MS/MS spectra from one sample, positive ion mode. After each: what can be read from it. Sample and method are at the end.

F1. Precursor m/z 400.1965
89.0602=23(C4H9O2+) 97.0652=27(C6H9O+) 115.0756=55(C6H11O2+) 119.0857=18(C9H11+) 133.1014=17(C10H13+) 215.1423=17 231.1378=21(C15H19O2+) 241.1219=18(C16H17O2+) 245.1535=19(C16H21O2+) 255.1381=27(C17H19O2+) 259.1331=26(C16H19O3+) 273.1483=47(C17H21O3+) 283.1327=22(C18H19O3+) 287.1275=19(C17H19O4+) 291.1589=26(C17H23O4+) 301.1432=69(C18H21O4+ (loss of CH9NO4)) 301.1795=24 305.1380=21(C17H21O5+ (loss of C2H9NO3)) 319.1536=82(C18H23O5+ (loss of CH7NO3)) 319.1903=21 329.1375=33 329.1744=27 337.1643=48(C18H25O6+ (loss of CH5NO2)) 347.1485=81(C19H23O6+ (loss of 2 H2O + NH3)) 347.1855=38 365.1588=100 365.1970=26 383.1703=48(C19H27O8+ (loss of NH3))
ID: Ion C19H30NO8+, likely [M+NH4]+ of C19H26O8; structure open. It comes off at 352 s.

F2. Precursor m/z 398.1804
107.0859=18(C8H11+) 119.0857=20(C9H11+) 131.0703=24(C6H11O3+) 145.1007=18(C11H13+) 159.1169=22(C12H15+) 229.1226=19(C15H17O2+) 243.1379=22(C16H19O2+) 257.1532=27(C17H21O2+) 271.1331=31(C17H19O3+) 271.1692=30(C18H23O2+) 273.1484=20(C17H21O3+) 281.1533=23 285.1482=23(C18H21O3+) 289.1432=31(C17H21O4+) 299.1280=34(C18H19O4+ (loss of CH9NO4)) 299.1641=60 303.1591=26(C18H23O4+ (loss of CH5NO4)) 317.1378=60(C18H21O5+ (loss of CH7NO3)) 317.1748=61 327.1590=45 335.1483=51(C18H23O6+ (loss of CH5NO2)) 335.1858=21 345.1324=50 345.1698=100 363.1429=96 363.1810=86 381.1534=56 381.1917=36
ID: Ion C19H28NO8+, likely [M+NH4]+ of C19H24O8; structure open. It comes off at 360 s.

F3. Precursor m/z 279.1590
93.0703=16(C7H9+) 95.0495=15(C6H7O+) 95.0860=15(C7H11+) 105.0702=15(C8H9+) 107.0860=14(C8H11+) 109.0651=14(C7H9O+) 119.0857=15(C9H11+) 133.1013=16(C10H13+) 135.0804=14(C9H11O+) 145.1012=20(C11H13+) 149.0234=14(C8H5O3+) 159.1169=23(C12H15+) 173.0961=17(C12H13O+) 173.1326=18(C13H17+) 177.0907=17(C11H13O2+) 187.1120=15(C13H15O+ (loss of C3H8O3)) 201.1277=17(C14H17O+ (loss of C2H6O3)) 215.1068=15(C14H15O2+ (loss of C2H8O2)) 215.1427=15(C15H19O+ (loss of CH2O2 + H2O)) 219.1025=15(C13H15O3+ (loss of C3H8O)) 219.1377=84(C14H19O2+ (loss of C2H4O2)) 221.1151=31 233.1168=22(C14H17O3+ (loss of C2H6O)) 233.1535=19(C15H21O2+ (loss of CH2O2)) 243.1376=18(C16H19O2+ (loss of 2 H2O)) 261.1129=21 261.1490=37(C16H21O3+ (loss of H2O)) 279.1589=100(precursor)
ID: Ion C16H23O4+, likely [M+H]+ of C16H22O4; structure open. It comes off at 364 s.

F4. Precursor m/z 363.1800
81.0705=12(C6H9+) 87.0446=65(C4H7O2+) 93.0704=15(C7H9+) 105.0702=13(C8H9+) 107.0859=12(C8H11+) 119.0858=16(C9H11+) 121.1014=13(C9H13+) 155.0706=28(C8H11O3+) 156.1023=23 159.1165=13(C12H15+) 171.1164=16(C13H15+) 173.0812=14(C8H13O4+) 202.1224=13 203.1262=24 205.0500=13(C11H9O4+) 233.1333=16(C18H17+) 237.0753=20(C12H13O5+) 239.1432=13(C17H19O+) 257.1531=18(C17H21O2+) 271.1692=13(C18H23O2+ (loss of C2H4O4)) 281.1541=13(C19H21O2+ (loss of CH6O4)) 299.1647=29(C19H23O3+ (loss of CH2O2 + H2O)) 303.1592=17(C18H23O4+ (loss of C2H4O2)) 317.1754=17(C19H25O4+ (loss of CH2O2)) 327.1599=21(C20H23O4+ (loss of 2 H2O)) 345.1322=13 345.1718=39 363.1793=100(precursor)
ID: Ion C20H27O6+, likely [M+H]+ of C20H26O6; structure open. It comes off at 368 s.

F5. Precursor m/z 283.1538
81.0704=29(C6H9+) 93.0704=37(C7H9+) 95.0860=38(C7H11+) 105.0702=30(C8H9+) 107.0858=44(C8H11+) 109.0651=32(C7H9O+) 109.1015=36(C8H13+) 119.0858=32(C9H11+) 121.0649=40(C8H9O+) 121.1014=42(C9H13+) 123.0806=42(C8H11O+) 133.1012=39(C10H13+) 135.0802=29(C9H11O+) 139.0752=38(C8H11O2+) 145.1010=37(C11H13+) 159.1167=46(C12H15+) 173.1322=30(C13H17+) 177.1274=33(C12H17O+) 187.1119=30(C13H15O+ (loss of C2H8O4)) 201.1275=29(C14H17O+ (loss of CH6O4)) 205.1224=65(C13H17O2+ (loss of C2H6O3)) 219.1377=72(C14H19O2+ (loss of CH2O2 + H2O)) 223.1323=88(C13H19O3+ (loss of C2H4O2)) 233.1172=53(C14H17O3+ (loss of CH6O2)) 237.1472=31 247.1326=72(C15H19O3+ (loss of 2 H2O)) 251.1274=100(C14H19O4+ (loss of CH4O)) 265.1425=100
ID: Ion C15H23O5+, likely [M+H]+ of C15H22O5; structure open. It comes off at 368 s.

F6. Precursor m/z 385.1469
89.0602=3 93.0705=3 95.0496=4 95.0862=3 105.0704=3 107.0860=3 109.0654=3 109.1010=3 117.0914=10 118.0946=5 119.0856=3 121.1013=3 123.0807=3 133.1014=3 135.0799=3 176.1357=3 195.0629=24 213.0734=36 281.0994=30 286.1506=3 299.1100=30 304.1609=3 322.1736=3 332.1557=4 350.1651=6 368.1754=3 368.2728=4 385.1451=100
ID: Small ions: 133.1014 C10H13+, 123.0807 C8H11O+, 121.1013 C9H13+, 119.0856 C9H11+, 117.0914 C6H13O2+, 109.1010 C8H13+, 109.0654 C7H9O+, 107.0860 C8H11+, 105.0704 C8H9+, 95.0862 C7H11+, 95.0496 C6H7O+, 93.0705 C7H9+, 89.0602 C4H9O2+. Formula candidates: C16H26NaO9+ (74% of fragment height). It comes off at 370 s.

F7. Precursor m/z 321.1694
93.0704=17(C7H9+) 95.0860=16(C7H11+) 105.0700=16(C8H9+) 107.0860=20(C8H11+) 109.0651=15(C7H9O+) 109.1015=18(C8H13+) 119.0859=15(C9H11+) 121.1013=19(C9H13+) 123.0809=18(C8H11O+) 131.0858=18(C10H11+) 133.1013=18(C10H13+) 135.0807=16(C9H11O+) 145.1011=19(C11H13+) 146.9818=31 149.0963=16(C10H13O+) 157.1012=21(C12H13+) 159.1169=23(C12H15+) 161.0959=19(C11H13O+) 171.1167=18(C13H15+) 215.1428=18(C15H19O+) 243.1380=18(C16H19O2+ (loss of C2H6O3)) 257.1536=28(C17H21O2+ (loss of CH2O2 + H2O)) 261.1487=19(C16H21O3+ (loss of C2H4O2)) 275.1646=22(C17H23O3+ (loss of CH2O2)) 285.1486=24(C18H21O3+ (loss of 2 H2O)) 303.1234=15 303.1595=45(C18H23O4+ (loss of H2O)) 321.1692=100(precursor)
ID: Ion C18H25O5+, likely [M+H]+ of C18H24O5; structure open. It comes off at 371 s.
Candidates for C18H24O5 [M+H]+, with the chance of each: CC12CC(=O)C3C(CCC(=O)C3(C)CCC(=O)O)C1CCC2=O: 0.07; CC1=CC(=O)C2(C)C1CC(=O)C1(C)C3C(O)OC(C3C)C(O)C21 (in silico): 0.04; other: 0.89

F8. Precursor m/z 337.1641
95.0861=23(C7H11+) 105.0701=21(C8H9+) 107.0859=23(C8H11+) 109.0653=23(C7H9O+) 119.0858=24(C9H11+) 121.1014=21(C9H13+) 123.0806=20(C8H11O+) 131.0858=20(C10H11+) 133.1011=23(C10H13+) 159.1168=26(C12H15+) 171.1169=27(C13H15+) 173.1325=24(C13H17+) 185.1328=22(C14H17+) 213.1272=21(C15H17O+) 227.1433=22(C16H19O+) 231.1378=29(C15H19O2+) 245.1537=21(C16H21O2+ (loss of C2H4O4)) 255.1381=29(C17H19O2+ (loss of CH6O4)) 259.1325=21(C16H19O3+ (loss of C2H6O3)) 273.1485=40(C17H21O3+ (loss of CH2O2 + H2O)) 286.0102=67 291.1588=24(C17H23O4+ (loss of CH2O2)) 301.1434=34(C18H21O4+ (loss of 2 H2O)) 301.1801=24 302.0411=24 319.1538=60(C18H23O5+ (loss of H2O)) 319.1908=23 337.1631=100(precursor)
ID: Ion C18H25O6+, likely [M+H]+ of C18H24O6; structure open. It comes off at 372 s.

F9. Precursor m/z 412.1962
107.0859=18(C8H11+) 109.0652=17(C7H9O+) 117.0912=39(C6H13O2+) 119.0859=16(C9H11+) 131.0704=26(C6H11O3+) 133.1012=18(C10H13+) 145.1011=18(C11H13+) 243.1380=17(C16H19O2+) 257.1528=17 271.1351=15 285.1487=32(C18H21O3+) 299.2005=15 303.1590=25(C18H23O4+) 313.1431=35(C19H21O4+ (loss of CH9NO4)) 313.1795=27 317.1380=19(C18H21O5+ (loss of C2H9NO3)) 331.1537=61(C19H23O5+ (loss of CH7NO3)) 331.1903=26 335.1486=16(C18H23O6+ (loss of C2H7NO2)) 341.1373=16 341.1752=19 349.1642=39(C19H25O6+ (loss of CH5NO2)) 359.1479=50 359.1858=34 377.1585=100 377.1978=28 395.1691=56 412.1931=26(precursor)
ID: Ion C20H30NO8+, likely [M+NH4]+ of C20H26O8; structure open. It comes off at 380 s.

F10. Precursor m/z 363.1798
81.0707=14(C6H9+) 93.0705=17(C7H9+) 95.0859=14(C7H11+) 105.0703=12(C8H9+) 107.0859=12(C8H11+) 109.0650=12(C7H9O+) 109.1011=12(C8H13+) 133.1012=12(C10H13+) 145.1013=13(C11H13+) 157.1013=12(C12H13+) 159.1163=12(C12H15+) 161.0961=12(C11H13O+) 169.1029=14 170.1080=14 171.1168=12(C13H15+) 173.0963=12(C12H13O+) 198.1487=21 199.1521=38 202.1260=20 203.1293=24 248.1322=17 249.1346=40 271.1696=15(C18H23O2+ (loss of C2H4O4)) 281.1540=16(C19H21O2+ (loss of CH6O4)) 299.1649=19(C19H23O3+ (loss of CH2O2 + H2O)) 327.1593=22(C20H23O4+ (loss of 2 H2O)) 345.1699=41(C20H25O5+ (loss of H2O)) 363.1797=100(precursor)
ID: Ion C20H27O6+, likely [M+H]+ of C20H26O6; structure open. It comes off at 381 s.
Candidates for C20H26O6 [M+H]+, with the chance of each: Nodosin, C=C1C(=O)C23CC1CC(O)C2C12COC(O)C1C(C)(C)CCC2OC3=O: 0.43; other: 0.57

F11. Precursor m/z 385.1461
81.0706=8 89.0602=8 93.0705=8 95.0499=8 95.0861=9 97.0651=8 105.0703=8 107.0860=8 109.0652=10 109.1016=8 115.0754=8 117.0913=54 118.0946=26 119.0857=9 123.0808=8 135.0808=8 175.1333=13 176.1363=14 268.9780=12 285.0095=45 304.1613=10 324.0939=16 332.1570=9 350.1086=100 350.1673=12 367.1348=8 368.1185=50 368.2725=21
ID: Mass differences fit H2O + NH3 to 350.1086. Small ions: 135.0808 C9H11O+, 123.0808 C8H11O+, 119.0857 C9H11+, 117.0913 C6H13O2+, 115.0754 C6H11O2+, 109.1016 C8H13+, 109.0652 C7H9O+, 107.0860 C8H11+, 105.0703 C8H9+, 97.0651 C6H9O+, 95.0861 C7H11+, 89.0602 C4H9O2+. It comes off at 382 s.

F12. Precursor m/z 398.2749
103.0758=14(C5H11O2+) 104.0713=2 107.0858=3 115.0756=5(C6H11O2+) 117.0913=12(C6H13O2+) 131.0704=100(C6H11O3+) 139.1116=3 145.1012=2 175.1330=5(C9H19O3+) 189.1121=3 243.1376=2 257.1542=3 271.1692=3 281.1543=3 289.1438=3 299.1642=6 317.1382=5 317.1751=7 327.1588=5 335.1484=4 335.1855=3 345.1325=3 345.1700=9 363.1422=6 363.1806=13 381.1532=4 381.1914=4 381.2480=4(C18H37O8+ (loss of NH3))
ID: Ion C18H40NO8+, likely [M+NH4]+ of C18H36O8; structure open. A better scan would help confirm this. It comes off at 383 s.
Candidates for C18H36O8 [M+NH4]+, with the chance of each: CC(O)COC(C)COC(C)COC(C)COC(C)COC(C)C(=O)O (in silico): 0.11; CC(O)COC(C)COC(C)COC(C)C(=O)OC(C)COC(C)CO: 0.03; other: 0.86

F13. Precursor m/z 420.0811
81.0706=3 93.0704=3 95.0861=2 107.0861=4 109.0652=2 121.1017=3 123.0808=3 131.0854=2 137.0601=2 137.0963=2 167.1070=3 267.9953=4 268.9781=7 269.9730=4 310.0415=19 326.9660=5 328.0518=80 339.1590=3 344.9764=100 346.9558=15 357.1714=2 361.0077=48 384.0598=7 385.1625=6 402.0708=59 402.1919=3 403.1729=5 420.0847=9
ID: Mass differences fit H2O to 402.0708, C3H9N to 361.0077. Formula candidates: C16H23ClN3O4S2+ (66% of fragment height). It comes off at 391 s.

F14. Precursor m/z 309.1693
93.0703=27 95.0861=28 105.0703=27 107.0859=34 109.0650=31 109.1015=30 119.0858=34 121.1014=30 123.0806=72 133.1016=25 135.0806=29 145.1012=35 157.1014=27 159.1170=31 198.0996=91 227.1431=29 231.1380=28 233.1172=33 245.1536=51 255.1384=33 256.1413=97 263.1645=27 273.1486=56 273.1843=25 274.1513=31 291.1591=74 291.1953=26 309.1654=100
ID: Mass differences fit H2O to 291.1591, 2 H2O to 273.1486, 3 H2O to 255.1384, CH2O2 + H2O to 245.1536. Small ions: 159.1170 C12H15+, 157.1014 C12H13+, 145.1012 C11H13+, 135.0806 C9H11O+, 133.1016 C10H13+, 123.0806 C8H11O+, 121.1014 C9H13+, 119.0858 C9H11+, 109.1015 C8H13+, 109.0650 C7H9O+, 107.0859 C8H11+, 105.0703 C8H9+, 95.0861 C7H11+, 93.0703 C7H9+. It comes off at 401 s.

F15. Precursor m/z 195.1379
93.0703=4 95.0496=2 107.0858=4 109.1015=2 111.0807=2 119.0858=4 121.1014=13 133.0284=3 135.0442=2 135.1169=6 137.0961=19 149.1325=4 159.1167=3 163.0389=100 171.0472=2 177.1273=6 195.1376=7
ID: Composition C12H19O2+; not identified further. Much of the strong signal is not assigned to this ion. It comes off at 410 s.

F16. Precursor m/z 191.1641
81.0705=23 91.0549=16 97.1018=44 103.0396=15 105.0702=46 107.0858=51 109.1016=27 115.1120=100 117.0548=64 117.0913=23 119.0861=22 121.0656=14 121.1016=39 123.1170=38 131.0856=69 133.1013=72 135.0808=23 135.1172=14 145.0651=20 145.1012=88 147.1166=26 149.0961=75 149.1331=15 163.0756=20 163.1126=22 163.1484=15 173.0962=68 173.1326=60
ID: Ion formula probably C10H23O3+. It comes off at 414 s.

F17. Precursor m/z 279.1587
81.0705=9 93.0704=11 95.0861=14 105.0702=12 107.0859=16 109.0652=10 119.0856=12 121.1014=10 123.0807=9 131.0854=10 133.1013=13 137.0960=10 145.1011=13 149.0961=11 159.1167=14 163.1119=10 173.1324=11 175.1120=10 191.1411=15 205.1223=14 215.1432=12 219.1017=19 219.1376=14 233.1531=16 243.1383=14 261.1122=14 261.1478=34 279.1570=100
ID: Mass differences fit H2O to 261.1478, 2 H2O to 243.1383, CH2O2 to 233.1531, C2H4O2 to 219.1376. Small ions: 173.1324 C13H17+, 163.1119 C11H15O+, 159.1167 C12H15+, 149.0961 C10H13O+, 145.1011 C11H13+, 137.0960 C9H13O+, 133.1013 C10H13+, 131.0854 C10H11+, 123.0807 C8H11O+, 121.1014 C9H13+, 119.0856 C9H11+, 109.0652 C7H9O+, 107.0859 C8H11+, 105.0702 C8H9+, 95.0861 C7H11+, 93.0704 C7H9+, 81.0705 C6H9+. It comes off at 418 s.

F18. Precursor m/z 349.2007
81.0704=18(C6H9+) 93.0703=15(C7H9+) 95.0861=22(C7H11+) 105.0703=18(C8H9+) 107.0859=25(C8H11+) 109.0650=17(C7H9O+) 109.1015=15(C8H13+) 119.0858=22(C9H11+) 121.1012=17(C9H13+) 123.0804=22(C8H11O+) 131.0857=17(C10H11+) 133.1012=16(C10H13+) 135.0803=17(C9H11O+) 145.1013=18(C11H13+) 149.0960=17(C10H13O+) 157.1012=16(C12H13+) 173.0960=16(C12H13O+) 187.1117=16(C13H15O+) 257.1287=34 285.1229=31 285.1497=15(C18H21O3+ (loss of C2H8O2)) 285.1807=23 305.1143=17 313.1435=17 313.1802=24(C20H25O3+ (loss of 2 H2O)) 331.1534=23 331.1906=46(C20H27O4+ (loss of H2O)) 349.1996=100(precursor)
ID: Ion C20H29O5+, likely [M+H]+ of C20H28O5; structure open. It comes off at 418 s.

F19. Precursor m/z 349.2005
81.0705=32(C6H9+) 85.1017=25(C6H13+) 93.0703=35(C7H9+) 95.0859=35(C7H11+) 107.0858=30(C8H11+) 109.0649=21(C7H9O+) 109.1014=25(C8H13+) 113.0964=27(C7H13O+) 119.0857=28(C9H11+) 121.1013=36(C9H13+) 123.0808=21(C8H11O+) 133.1010=20(C10H13+) 139.1118=23(C9H15O+) 145.1012=22(C11H13+) 147.1167=18(C11H15+) 149.0961=19(C10H13O+) 159.1167=17(C12H15+) 161.0959=17(C11H13O+) 163.1120=18(C11H15O+) 165.1275=17(C11H17O+) 277.2164=52(C18H29O2+ (loss of C2O3)) 285.1490=17(C18H21O3+ (loss of C2H8O2)) 285.1853=21(C19H25O2+ (loss of CH2O2 + H2O)) 295.2271=68 313.1803=26(C20H25O3+ (loss of 2 H2O)) 331.1538=29 331.1905=36(C20H27O4+ (loss of H2O)) 349.2001=100(precursor)
ID: Ion C20H29O5+, likely [M+H]+ of C20H28O5; structure open. It comes off at 425 s.

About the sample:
Source given for the study: environmental samples
Acquired on: Q Exactive
Study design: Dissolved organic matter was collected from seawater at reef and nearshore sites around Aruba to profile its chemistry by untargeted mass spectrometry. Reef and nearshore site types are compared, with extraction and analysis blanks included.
Run details: setting: nearshore; material: seawater dissolved organic matter; extract: solid phase extraction (PPL), methanol elution; method: C18 reverse phase, Q Exactive; depth (m): 12.1
Title: DOM samples from Aruba 2019
